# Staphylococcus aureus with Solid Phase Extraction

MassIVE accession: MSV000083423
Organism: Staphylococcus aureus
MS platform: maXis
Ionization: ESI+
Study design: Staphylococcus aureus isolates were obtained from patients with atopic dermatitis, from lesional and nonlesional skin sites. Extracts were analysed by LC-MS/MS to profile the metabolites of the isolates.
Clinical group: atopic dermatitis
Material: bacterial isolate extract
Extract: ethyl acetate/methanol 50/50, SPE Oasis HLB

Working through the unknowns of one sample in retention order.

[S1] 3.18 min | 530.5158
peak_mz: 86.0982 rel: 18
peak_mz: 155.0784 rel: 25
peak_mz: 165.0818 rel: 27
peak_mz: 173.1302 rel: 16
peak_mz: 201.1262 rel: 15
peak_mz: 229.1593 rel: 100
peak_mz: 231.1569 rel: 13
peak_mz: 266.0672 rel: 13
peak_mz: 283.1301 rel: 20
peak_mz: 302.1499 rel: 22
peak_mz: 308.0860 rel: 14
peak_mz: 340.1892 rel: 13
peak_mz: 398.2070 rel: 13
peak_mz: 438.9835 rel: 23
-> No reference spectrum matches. Candidate ion formulas, none certain: C32H68NO4+ 0.14.

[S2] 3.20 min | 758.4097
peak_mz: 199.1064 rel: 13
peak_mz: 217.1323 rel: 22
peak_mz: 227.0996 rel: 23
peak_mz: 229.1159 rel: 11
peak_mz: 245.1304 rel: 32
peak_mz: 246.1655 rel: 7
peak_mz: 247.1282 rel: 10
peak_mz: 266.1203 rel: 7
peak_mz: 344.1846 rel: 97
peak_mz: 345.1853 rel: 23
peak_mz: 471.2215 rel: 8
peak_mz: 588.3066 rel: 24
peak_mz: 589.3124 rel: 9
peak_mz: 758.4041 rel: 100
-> Peaks explained: 217.1323 C13H17N2O+, 199.1064 C9H15N2O3+. C37H56N7O10+; most likely C37H55N7O10 as [M+H]+. No structure assigned. Class: Carboxylic acids and derivatives. Confidence 0.83.
Candidates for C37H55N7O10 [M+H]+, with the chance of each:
- 22% CC(NC(=O)C(N)C(C)C)C(=O)N1CCCC1C(=O)NC(Cc1ccccc1)C(=O)N1CCCC1C(=O)NC(CCC(=O)O)C(=O)NC(C(=O)O)C(C)C (in silico)
- 78% not listed

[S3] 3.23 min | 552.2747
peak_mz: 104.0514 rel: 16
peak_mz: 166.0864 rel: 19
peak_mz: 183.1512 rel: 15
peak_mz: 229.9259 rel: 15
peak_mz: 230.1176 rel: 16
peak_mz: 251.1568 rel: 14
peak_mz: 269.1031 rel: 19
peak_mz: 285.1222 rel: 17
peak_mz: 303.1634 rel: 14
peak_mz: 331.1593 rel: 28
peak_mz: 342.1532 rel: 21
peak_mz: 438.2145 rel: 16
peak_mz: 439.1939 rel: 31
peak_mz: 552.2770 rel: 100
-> C27H39N5NaO6+; most likely C27H39N5O6 as [M+Na]+. No structure assigned. This scan alone may not settle the call. Confidence 0.75.
Candidates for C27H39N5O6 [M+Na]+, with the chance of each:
- 35% CCC(C)C(NC(=O)C1CCCN1C(=O)C(Cc1ccccc1)NC(=O)C1CCCN1C(=O)CN)C(=O)O
- 8% CC(C)CC(NC(=O)C1CCCN1C(=O)C(Cc1ccccc1)NC(=O)C1CCCN1C(=O)CN)C(=O)O
- 57% not listed

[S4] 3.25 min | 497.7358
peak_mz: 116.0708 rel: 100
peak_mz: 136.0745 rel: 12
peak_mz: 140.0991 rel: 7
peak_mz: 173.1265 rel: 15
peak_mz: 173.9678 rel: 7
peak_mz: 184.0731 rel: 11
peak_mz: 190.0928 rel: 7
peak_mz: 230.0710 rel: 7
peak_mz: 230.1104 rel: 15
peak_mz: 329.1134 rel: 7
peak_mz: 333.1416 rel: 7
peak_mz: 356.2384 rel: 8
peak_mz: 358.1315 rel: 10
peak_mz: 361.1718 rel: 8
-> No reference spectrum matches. Formula: undetermined. By mass alone: 116.0708 C5H10NO2+.

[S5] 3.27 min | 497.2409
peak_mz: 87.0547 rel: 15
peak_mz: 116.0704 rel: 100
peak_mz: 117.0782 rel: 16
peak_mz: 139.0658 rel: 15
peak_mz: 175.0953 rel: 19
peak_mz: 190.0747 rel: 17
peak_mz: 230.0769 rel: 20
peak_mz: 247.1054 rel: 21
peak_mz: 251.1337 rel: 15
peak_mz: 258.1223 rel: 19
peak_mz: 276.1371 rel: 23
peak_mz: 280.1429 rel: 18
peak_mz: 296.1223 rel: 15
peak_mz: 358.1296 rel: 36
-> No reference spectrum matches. Formula: undetermined. By mass alone: 116.0704 C5H10NO2+, 87.0547 C3H7N2O+.

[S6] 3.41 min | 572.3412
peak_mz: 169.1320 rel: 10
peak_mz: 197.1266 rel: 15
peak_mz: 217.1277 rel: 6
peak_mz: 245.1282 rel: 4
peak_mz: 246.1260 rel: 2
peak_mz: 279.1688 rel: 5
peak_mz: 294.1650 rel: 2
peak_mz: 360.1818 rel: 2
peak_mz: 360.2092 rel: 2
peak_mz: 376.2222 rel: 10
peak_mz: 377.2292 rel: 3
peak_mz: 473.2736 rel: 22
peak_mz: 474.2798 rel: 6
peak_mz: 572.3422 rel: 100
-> Assigned ions: 473.2736 C25H37N4O5+, 279.1688 C15H23N2O3+, 245.1282 C14H17N2O2+, 217.1277 C8H17N4O3+, 197.1266 C10H17N2O2+, 169.1320 C9H17N2O+. Tentatively CC(C)CC(NC(=O)C(Cc1ccccc1)NC(=O)C1CCCN1C(=O)C1CCCN1C(=O)C(N)C(C)C)C(=O)O or a related isomer (C30H45N5O6, [M+H]+). Class: Polypeptides. Confidence 0.53.
Candidates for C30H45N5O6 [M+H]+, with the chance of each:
- 53% CC(C)CC(NC(=O)C(Cc1ccccc1)NC(=O)C1CCCN1C(=O)C1CCCN1C(=O)C(N)C(C)C)C(=O)O
- 5% CCC(C)C(NC(=O)C(Cc1ccccc1)NC(=O)C1CCCN1C(=O)C1CCCN1C(=O)C(N)C(C)C)C(=O)O (in silico)
- 42% not listed

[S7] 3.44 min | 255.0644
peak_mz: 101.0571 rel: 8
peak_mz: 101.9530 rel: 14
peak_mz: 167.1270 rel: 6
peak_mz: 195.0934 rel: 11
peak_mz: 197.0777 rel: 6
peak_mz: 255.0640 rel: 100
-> Ion formula probably C15H11O4+. This scan alone may not settle the call.

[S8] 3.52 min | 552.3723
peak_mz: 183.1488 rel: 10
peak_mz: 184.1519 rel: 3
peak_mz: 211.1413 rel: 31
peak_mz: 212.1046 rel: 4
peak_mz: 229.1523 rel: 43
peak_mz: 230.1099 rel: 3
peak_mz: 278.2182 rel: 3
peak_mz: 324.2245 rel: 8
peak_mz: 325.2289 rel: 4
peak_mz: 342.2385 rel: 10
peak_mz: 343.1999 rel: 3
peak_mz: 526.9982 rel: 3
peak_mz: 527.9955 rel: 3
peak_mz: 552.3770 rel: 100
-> Fragments: 343.1999 C15H27N4O5+, 325.2289 C14H33N2O6+, 278.2182 C11H28N5O3+, 183.1488 C10H19N2O+. C28H50N5O6+; most likely C28H49N5O6 as [M+H]+. No structure assigned. Confidence 0.83.
Candidates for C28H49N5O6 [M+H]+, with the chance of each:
- 15% CCC(C)C(N)C(=O)N1CCCC1C(=O)NC(C(=O)N1CCCC1C(=O)NC(C(=O)O)C(C)CC)C(C)CC (in silico)
- 5% CC(C)CC(N)C(=O)N1CCCC1C(=O)NC(CC(C)C)C(=O)N1CCCC1C(=O)NC(CC(C)C)C(=O)O
- 80% not listed

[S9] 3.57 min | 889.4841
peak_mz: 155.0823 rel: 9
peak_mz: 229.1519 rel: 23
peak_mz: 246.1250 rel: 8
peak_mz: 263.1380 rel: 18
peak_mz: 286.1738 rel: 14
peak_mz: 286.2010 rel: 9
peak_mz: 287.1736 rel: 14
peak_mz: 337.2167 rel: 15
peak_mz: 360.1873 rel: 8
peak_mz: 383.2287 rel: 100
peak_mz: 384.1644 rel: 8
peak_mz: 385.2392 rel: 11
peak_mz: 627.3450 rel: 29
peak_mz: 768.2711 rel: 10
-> Tentatively CCC(C)C(NC(=O)C1CCCN1C(=O)CNC(=O)C1CCCN1C(=O)C(Cc1ccccc1)NC(=O)C1CCCN1C(=O)C(Cc1ccc(O)cc1)NC(=O)C(N)C(C)C)C(=O)O or a related isomer (C46H64N8O10, [M+H]+). Class: Carboxylic acids and derivatives. This scan alone may not settle the call. Confidence 0.50.
Candidates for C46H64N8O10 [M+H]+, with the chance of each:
- 34% CCC(C)C(NC(=O)C1CCCN1C(=O)CNC(=O)C1CCCN1C(=O)C(Cc1ccccc1)NC(=O)C1CCCN1C(=O)C(Cc1ccc(O)cc1)NC(=O)C(N)C(C)C)C(=O)O
- 66% not listed

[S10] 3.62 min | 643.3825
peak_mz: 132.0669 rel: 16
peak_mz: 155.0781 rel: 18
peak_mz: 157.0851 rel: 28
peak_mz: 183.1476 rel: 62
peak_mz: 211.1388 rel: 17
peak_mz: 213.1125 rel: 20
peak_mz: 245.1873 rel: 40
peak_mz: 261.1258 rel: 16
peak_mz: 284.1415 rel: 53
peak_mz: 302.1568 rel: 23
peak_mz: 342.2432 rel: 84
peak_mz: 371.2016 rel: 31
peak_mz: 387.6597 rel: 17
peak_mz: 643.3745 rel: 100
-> Ion formula probably C33H51N6O7+. The call may need more than this one scan. Confidence 0.68.

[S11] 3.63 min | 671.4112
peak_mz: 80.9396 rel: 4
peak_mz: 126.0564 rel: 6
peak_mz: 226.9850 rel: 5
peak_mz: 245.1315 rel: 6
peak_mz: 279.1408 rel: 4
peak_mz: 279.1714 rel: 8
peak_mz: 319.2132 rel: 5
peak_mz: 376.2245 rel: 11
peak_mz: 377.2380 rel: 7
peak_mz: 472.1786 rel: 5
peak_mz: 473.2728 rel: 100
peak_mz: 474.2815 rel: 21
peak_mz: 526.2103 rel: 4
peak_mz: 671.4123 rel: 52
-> Main product ions: 474.2815 C27H40NO6+, 472.1786 C22H26N5O7+, 245.1315 C19H17+. Ion formula probably C35H55N6O7+. Confidence 0.59.
Candidates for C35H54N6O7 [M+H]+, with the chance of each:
- 38% CC(C)CC(NC(=O)C(Cc1ccccc1)NC(=O)C1CCCN1C(=O)C1CCCN1C(=O)C(NC(=O)C(N)C(C)C)C(C)C)C(=O)O
- 62% not listed

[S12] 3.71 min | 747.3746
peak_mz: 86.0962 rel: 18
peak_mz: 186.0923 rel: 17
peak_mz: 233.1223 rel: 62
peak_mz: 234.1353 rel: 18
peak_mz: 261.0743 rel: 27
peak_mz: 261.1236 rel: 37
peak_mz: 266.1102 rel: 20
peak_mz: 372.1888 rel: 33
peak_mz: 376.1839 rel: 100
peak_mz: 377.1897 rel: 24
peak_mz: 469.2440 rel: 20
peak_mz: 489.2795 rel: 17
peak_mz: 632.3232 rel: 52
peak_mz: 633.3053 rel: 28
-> C39H51N6O9+; most likely C39H50N6O9 as [M+H]+. No structure assigned. Class: Polypeptides. This scan alone may not settle the call. Confidence 0.85.
Candidates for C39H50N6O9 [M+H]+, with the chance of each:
- 14% CC(C)CC(NC(=O)C(Cc1ccccc1)NC(=O)C1CCC(=O)N1)C(=O)N1CCCC1C(=O)NC(Cc1ccc(O)cc1)C(=O)N1CCCC1C(=O)O (in silico)
- 86% not listed

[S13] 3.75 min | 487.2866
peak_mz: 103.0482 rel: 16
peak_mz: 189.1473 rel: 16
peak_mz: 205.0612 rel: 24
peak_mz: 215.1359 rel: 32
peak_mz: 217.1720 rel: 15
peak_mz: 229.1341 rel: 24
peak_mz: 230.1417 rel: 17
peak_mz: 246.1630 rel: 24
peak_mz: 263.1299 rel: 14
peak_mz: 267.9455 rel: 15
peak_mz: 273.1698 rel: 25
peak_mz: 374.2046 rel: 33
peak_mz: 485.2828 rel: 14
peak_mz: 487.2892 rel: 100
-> Ion formula probably C26H39N4O5+. This scan alone may not settle the call. Confidence 0.71.

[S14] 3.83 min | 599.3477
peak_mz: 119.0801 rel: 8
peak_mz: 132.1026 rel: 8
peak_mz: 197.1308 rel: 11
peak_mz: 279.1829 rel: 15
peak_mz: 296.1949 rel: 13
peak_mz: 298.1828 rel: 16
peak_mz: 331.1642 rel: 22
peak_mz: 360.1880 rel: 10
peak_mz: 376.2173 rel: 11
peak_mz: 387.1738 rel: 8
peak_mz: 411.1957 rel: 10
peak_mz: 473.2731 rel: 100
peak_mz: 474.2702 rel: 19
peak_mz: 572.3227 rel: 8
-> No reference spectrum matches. Formula: undetermined.

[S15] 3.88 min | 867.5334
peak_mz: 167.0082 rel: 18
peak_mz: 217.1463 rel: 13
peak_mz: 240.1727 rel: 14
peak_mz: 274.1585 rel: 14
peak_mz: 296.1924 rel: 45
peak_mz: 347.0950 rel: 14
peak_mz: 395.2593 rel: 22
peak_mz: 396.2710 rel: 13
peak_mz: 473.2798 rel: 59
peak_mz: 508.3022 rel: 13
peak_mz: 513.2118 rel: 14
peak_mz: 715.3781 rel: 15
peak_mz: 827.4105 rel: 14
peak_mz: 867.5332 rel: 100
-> C45H71N8O9+; most likely C45H70N8O9 as [M+H]+. No structure assigned. This scan alone may not settle the call. Confidence 0.73.

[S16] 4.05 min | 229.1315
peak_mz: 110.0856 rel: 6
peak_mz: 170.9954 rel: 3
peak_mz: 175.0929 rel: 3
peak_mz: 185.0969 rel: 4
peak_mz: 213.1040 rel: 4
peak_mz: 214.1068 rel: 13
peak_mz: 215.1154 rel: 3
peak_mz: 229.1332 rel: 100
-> Tentatively Aureusimine B, CC(C)c1ncc(Cc2ccccc2)[nH]c1=O (C14H16N2O, [M+H]+). This scan alone may not settle the call. Confidence 0.66.
Candidates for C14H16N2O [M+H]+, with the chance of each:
- 66% Aureusimine B, CC(C)c1ncc(Cc2ccccc2)[nH]c1=O
- 34% not listed

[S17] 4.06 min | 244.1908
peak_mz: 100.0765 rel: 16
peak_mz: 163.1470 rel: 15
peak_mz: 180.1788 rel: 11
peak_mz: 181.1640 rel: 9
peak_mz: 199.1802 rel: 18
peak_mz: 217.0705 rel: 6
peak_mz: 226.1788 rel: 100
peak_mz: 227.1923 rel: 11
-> C13H26NO3+; most likely C13H25NO3 as [M+H]+. No structure assigned. This scan alone may not settle the call. Confidence 0.78.
Candidates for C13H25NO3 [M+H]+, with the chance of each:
- 15% N-Undecanoylglycine, CCCCCCCCCCC(=O)NCC(=O)O
- 85% not listed

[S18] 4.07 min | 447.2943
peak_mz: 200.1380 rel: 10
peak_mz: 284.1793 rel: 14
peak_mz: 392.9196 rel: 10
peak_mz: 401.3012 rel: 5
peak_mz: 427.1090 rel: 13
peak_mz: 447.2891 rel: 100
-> Ion formula probably C21H44NaO8+. Another ion of the same compound would help confirm this.

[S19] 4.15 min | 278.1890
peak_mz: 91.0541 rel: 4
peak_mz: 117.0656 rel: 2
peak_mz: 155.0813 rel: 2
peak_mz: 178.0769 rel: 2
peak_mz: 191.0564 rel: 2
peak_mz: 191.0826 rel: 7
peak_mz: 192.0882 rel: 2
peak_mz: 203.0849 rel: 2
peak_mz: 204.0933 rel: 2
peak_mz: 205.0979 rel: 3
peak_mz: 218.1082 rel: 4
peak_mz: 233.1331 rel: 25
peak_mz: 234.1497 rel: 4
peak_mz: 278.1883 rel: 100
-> Composition C20H24N+; not identified further. This scan alone may not settle the call. Confidence 0.98.

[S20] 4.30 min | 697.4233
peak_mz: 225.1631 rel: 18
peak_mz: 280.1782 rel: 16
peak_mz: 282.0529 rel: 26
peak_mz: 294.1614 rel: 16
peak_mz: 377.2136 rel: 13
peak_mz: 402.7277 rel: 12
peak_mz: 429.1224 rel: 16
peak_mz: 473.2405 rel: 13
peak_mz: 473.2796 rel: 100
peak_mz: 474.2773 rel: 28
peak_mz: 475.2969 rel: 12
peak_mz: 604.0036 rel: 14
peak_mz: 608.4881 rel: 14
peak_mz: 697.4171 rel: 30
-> C37H57N6O7+; most likely C37H56N6O7 as [M+H]+. No structure assigned. Class: Polypeptides. This scan alone may not settle the call. Confidence 0.87.

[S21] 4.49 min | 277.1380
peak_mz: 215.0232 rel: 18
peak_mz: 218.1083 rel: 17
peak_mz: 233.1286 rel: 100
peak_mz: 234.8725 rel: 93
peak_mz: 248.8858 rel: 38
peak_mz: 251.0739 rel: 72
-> Composition C14H22NaO4+; not identified further. Another ion of the same compound would help confirm this.

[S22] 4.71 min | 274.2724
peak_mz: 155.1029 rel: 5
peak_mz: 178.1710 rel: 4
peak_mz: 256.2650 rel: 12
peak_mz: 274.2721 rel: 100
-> Ion formula probably C16H36NO2+. Confidence 0.69.

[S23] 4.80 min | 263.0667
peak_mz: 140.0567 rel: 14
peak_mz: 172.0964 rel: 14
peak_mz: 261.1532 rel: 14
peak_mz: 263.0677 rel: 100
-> Composition C15H12NaO3+; not identified further. Another ion of the same compound would help confirm this.

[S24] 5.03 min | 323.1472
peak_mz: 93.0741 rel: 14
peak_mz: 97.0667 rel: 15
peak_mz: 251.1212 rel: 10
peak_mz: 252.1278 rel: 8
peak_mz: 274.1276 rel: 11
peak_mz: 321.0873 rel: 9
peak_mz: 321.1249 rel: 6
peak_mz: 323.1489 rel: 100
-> Ion formula probably C15H24NaO6+. This scan alone may not settle the call.

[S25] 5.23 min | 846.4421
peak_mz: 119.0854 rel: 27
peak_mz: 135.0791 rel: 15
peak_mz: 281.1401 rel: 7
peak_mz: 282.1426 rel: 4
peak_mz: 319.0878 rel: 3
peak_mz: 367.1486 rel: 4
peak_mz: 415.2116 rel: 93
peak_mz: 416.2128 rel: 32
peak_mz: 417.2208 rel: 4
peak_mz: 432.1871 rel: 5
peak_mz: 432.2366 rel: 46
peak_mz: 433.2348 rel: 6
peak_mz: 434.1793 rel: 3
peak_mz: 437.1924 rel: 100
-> Ion formula probably C48H64NO12+. Another ion of the same compound would help confirm this. Confidence 0.70.

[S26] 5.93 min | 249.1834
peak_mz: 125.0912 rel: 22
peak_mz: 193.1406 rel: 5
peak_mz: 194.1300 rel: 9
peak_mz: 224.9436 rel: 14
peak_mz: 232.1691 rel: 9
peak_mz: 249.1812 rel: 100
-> Ion formula probably C16H25O2+. This scan alone may not settle the call.

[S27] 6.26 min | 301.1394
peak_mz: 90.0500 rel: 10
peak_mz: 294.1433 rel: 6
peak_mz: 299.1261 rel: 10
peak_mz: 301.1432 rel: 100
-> Ion formula probably C16H22NaO4+. This scan alone may not settle the call.

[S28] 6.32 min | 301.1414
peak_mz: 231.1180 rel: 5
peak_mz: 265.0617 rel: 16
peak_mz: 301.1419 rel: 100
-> Ion formula probably C16H22NaO4+. This scan alone may not settle the call.

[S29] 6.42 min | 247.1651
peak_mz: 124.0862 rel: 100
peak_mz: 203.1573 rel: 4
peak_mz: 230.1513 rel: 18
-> Ion formula probably C12H19N6+. This scan alone may not settle the call. Confidence 0.86.
